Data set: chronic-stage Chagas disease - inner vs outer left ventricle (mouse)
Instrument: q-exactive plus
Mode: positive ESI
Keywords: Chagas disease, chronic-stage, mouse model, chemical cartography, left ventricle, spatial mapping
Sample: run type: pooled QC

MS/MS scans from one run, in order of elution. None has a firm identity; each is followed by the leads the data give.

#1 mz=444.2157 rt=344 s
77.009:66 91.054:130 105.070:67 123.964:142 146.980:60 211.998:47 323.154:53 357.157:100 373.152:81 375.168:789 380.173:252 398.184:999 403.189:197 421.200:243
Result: By mass alone: 105.070 C8H9+, 91.054 C7H7+.

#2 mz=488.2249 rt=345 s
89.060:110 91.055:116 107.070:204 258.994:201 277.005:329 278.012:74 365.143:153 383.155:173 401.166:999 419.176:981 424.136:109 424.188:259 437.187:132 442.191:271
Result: By mass alone: 107.070 C4H11O3+, 91.055 C7H7+, 89.060 C4H9O2+.

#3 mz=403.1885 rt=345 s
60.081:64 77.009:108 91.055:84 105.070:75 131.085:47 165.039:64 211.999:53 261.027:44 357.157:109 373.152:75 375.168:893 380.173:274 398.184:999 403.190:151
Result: By mass alone: 105.070 C8H9+, 91.055 C7H7+, 60.081 C3H10N+.

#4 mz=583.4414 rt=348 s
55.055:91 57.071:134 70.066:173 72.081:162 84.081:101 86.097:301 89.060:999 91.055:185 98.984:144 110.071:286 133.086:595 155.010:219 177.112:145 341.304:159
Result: By mass alone: 110.071 C5H8N3+, 91.055 C7H7+, 89.060 C4H9O2+, 86.097 C5H12N+, 84.081 C5H10N+, 72.081 C4H10N+, 70.066 C4H8N+, 57.071 C4H9+, 55.055 C4H7+. Possible markers: 110.071 (histidine immonium), 91.055 (benzyl or tropylium), 89.060 (polyethylene glycol unit).

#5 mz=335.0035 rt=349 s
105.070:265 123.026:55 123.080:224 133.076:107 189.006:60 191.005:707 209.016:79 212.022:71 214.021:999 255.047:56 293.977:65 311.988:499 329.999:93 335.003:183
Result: Likely calcium adduct ion: CaC15H9N3O2S+. Confidence 0.50.

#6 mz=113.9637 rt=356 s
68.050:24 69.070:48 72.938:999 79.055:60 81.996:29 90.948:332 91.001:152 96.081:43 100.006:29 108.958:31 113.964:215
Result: Likely iron adduct ion: FeC2H4NO+. Confidence 0.97.

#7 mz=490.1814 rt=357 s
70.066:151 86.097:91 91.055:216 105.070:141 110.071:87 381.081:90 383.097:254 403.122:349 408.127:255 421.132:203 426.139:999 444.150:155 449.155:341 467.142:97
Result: Reads as metal adduct ion. Confidence 0.61.

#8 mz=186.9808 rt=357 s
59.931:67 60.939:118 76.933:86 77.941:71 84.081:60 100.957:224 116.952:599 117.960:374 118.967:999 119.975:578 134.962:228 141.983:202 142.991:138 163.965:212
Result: Reads as inorganic or metal-containing ion. Confidence 0.80.

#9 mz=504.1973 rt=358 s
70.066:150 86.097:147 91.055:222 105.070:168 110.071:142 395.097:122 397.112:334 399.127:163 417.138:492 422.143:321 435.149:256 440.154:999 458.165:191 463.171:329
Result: By mass alone: 110.071 C5H8N3+, 105.070 C8H9+, 91.055 C7H7+, 86.097 C5H12N+, 70.066 C4H8N+. Possible markers: 91.055 (benzyl or tropylium), 70.066 (proline immonium).

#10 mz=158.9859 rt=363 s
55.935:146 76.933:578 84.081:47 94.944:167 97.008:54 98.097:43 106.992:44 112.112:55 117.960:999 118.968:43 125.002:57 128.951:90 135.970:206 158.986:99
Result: Likely chromium adduct ion: CrC3H6N3Na+. Confidence 0.72.

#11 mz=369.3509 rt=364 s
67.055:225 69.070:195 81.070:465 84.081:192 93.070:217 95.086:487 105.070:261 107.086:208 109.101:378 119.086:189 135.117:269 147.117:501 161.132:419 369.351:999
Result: By mass alone: 161.132 C12H17+, 147.117 C11H15+, 135.117 C10H15+, 119.086 C9H11+, 109.101 C8H13+, 107.086 C8H11+, 105.070 C8H9+, 95.086 C7H11+, 93.070 C7H9+, 84.081 C5H10N+, 81.070 C6H9+, 69.070 C5H9+, 67.055 C5H7+. Possible markers: 84.081 (lysine or pipecolate immonium).

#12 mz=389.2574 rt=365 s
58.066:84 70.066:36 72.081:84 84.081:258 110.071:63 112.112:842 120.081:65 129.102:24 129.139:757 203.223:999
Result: By mass alone: 129.139 C7H17N2+, 120.081 C8H10N+, 112.112 C7H14N+, 110.071 C5H8N3+, 84.081 C5H10N+, 72.081 C4H10N+, 58.066 C3H8N+. Possible markers: 84.081 (lysine or pipecolate immonium). Candidate ion formulas, none certain: C18H37N4O3S+ (score 0.11, explains 100%).

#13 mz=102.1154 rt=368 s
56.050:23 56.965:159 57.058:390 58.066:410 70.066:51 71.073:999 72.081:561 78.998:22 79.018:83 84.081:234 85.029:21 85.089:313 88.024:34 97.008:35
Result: Precursor loses NH3 to 85.089, CH5N to 71.073, C2H7N to 57.058. By mass alone: 72.081 C4H10N+, 58.066 C3H8N+.

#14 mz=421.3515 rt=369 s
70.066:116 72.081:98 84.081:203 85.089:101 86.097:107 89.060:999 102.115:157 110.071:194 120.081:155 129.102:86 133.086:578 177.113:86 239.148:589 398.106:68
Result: By mass alone: 129.102 C6H13N2O+, 120.081 C8H10N+, 110.071 C5H8N3+, 89.060 C4H9O2+, 86.097 C5H12N+, 84.081 C5H10N+, 72.081 C4H10N+, 70.066 C4H8N+. Possible markers: 120.081 (phenylalanine immonium), 110.071 (histidine immonium), 89.060 (polyethylene glycol unit).

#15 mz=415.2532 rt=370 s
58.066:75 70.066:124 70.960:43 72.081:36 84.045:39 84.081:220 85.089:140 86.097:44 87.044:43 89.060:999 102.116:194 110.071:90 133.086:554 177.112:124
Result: By mass alone: 110.071 C5H8N3+, 89.060 C4H9O2+, 84.081 C5H10N+, 70.066 C4H8N+, 58.066 C3H8N+. Possible markers: 89.060 (polyethylene glycol unit), 84.081 (lysine or pipecolate immonium).

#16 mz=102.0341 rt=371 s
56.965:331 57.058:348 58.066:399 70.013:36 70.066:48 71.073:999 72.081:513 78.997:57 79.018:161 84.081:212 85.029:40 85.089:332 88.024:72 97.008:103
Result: Unknown.

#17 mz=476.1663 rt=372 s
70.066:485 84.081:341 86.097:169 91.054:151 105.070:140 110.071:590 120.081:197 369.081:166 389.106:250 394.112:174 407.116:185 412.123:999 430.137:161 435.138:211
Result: By mass alone: 120.081 C8H10N+, 110.071 C5H8N3+, 105.070 C8H9+, 91.054 C7H7+, 86.097 C5H12N+, 84.081 C5H10N+, 70.066 C4H8N+. Possible markers: 120.081 (phenylalanine immonium), 110.071 (histidine immonium), 91.054 (benzyl or tropylium).

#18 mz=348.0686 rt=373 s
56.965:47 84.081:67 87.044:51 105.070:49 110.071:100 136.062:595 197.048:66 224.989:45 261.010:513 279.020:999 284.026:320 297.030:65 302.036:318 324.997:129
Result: By mass alone: 110.071 C5H8N3+, 87.044 C4H7O2+, 84.081 C5H10N+.

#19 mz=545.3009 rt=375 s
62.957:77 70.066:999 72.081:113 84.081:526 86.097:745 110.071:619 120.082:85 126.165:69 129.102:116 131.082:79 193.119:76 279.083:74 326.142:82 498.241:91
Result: By mass alone: 131.082 C5H11N2O2+, 129.102 C6H13N2O+, 120.082 C8H10N+, 110.071 C5H8N3+, 86.097 C5H12N+, 84.081 C5H10N+, 72.081 C4H10N+, 70.066 C4H8N+. Possible markers: 110.071 (histidine immonium), 86.097 (leucine or isoleucine immonium), 84.081 (lysine or pipecolate immonium).

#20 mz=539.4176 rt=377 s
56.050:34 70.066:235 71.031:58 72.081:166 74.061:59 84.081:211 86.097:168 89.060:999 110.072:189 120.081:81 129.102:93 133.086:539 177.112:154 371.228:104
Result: By mass alone: 120.081 C8H10N+, 89.060 C4H9O2+, 86.097 C5H12N+, 84.081 C5H10N+, 74.061 C3H8NO+, 72.081 C4H10N+, 70.066 C4H8N+. Possible markers: 89.060 (polyethylene glycol unit), 86.097 (leucine or isoleucine immonium), 84.081 (lysine or pipecolate immonium). Candidate ion formulas, none certain: C27H60N2O6P+ (score 0.17, explains 83%).

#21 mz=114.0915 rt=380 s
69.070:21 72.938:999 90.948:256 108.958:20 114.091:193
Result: Tentative composition C6H12NO+. Some main peaks are unassigned, so the spectrum may be mixed.

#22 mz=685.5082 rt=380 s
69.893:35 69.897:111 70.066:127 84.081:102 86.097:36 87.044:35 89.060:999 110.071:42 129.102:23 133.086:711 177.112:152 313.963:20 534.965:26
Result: By mass alone: 89.060 C4H9O2+, 84.081 C5H10N+, 70.066 C4H8N+. Possible markers: 89.060 (polyethylene glycol unit). Candidate ion formulas, none certain: C36H69N4O8+ (score 0.10, explains 73%).

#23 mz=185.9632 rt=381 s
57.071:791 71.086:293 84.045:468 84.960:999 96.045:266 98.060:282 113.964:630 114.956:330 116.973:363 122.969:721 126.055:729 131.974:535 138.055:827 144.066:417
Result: Unknown.

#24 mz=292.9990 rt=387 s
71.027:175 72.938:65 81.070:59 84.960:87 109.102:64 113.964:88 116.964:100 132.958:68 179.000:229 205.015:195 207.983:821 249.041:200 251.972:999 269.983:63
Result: By mass alone: 81.070 C6H9+.

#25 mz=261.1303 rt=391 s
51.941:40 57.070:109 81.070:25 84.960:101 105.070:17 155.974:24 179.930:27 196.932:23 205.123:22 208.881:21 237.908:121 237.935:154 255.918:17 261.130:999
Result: By mass alone: 105.070 C8H9+, 81.070 C6H9+, 57.070 C4H9+.

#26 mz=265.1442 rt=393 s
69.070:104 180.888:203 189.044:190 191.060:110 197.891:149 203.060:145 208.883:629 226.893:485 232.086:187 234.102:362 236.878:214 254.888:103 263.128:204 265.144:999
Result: Precursor loses CH5N to 234.102. By mass alone: 69.070 C5H9+.

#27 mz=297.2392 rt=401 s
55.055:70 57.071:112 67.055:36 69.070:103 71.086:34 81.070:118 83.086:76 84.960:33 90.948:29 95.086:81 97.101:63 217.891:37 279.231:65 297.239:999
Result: By mass alone: 97.101 C7H13+, 95.086 C7H11+, 83.086 C6H11+, 81.070 C6H9+, 71.086 C5H11+, 69.070 C5H9+, 67.055 C5H7+, 57.071 C4H9+, 55.055 C4H7+. Candidate ion formulas, none certain: C16H34NaO3+ (score 0.21, explains 75%).

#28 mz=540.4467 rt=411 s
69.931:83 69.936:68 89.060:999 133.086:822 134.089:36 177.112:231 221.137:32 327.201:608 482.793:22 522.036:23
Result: Tentatively CCCCCCCCCCCCCCOCCOCCOCCOCCOCCOCCOCCO or a related isomer (C28H58O8, [M+NH4]+). Confidence 0.60.
Fragment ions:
327.201: C14H31O8+
Ranked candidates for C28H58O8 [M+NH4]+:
CCCCCCCCCCCCCCOCCOCCOCCOCCOCCOCCOCCO 60%
other 40%

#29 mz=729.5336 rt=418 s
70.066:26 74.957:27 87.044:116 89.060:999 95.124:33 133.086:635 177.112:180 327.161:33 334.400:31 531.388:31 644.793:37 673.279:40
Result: Likely formula C37H76O13 ([M+H]+, ion C37H77O13+). Likely class: Organooxygen compounds. Confidence 0.80.
Fragment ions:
89.060: C4H9O2+
87.044: C4H7O2+
Ranked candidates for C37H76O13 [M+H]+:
CCCCCCCCCCCCCOCCOCCOCCOCCOCCOCCOCCOCCOCCOCCOCCOCCO 23%
other 77%

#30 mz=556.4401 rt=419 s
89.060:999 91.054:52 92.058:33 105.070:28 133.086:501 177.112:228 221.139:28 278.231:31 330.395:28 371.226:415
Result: [M+NH4]+ of C28H58O9; probably Octaethylene glycol monododecyl ether, CCCCCCCCCCCCOCCOCCOCCOCCOCCOCCOCCOCCO or a near isomer. Likely class: Organooxygen compounds. Confidence 0.75.
Fragment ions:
91.054: C7H7+
89.060: C4H9O2+
Ranked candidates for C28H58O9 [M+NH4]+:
Octaethylene glycol monododecyl ether, CCCCCCCCCCCCOCCOCCOCCOCCOCCOCCOCCOCCO 75%
other 25%

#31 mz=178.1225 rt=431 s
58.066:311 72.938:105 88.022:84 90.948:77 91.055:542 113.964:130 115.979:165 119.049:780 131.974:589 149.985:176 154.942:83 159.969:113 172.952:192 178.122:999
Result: Ion formula C11H16NO+; adduct and structure open.
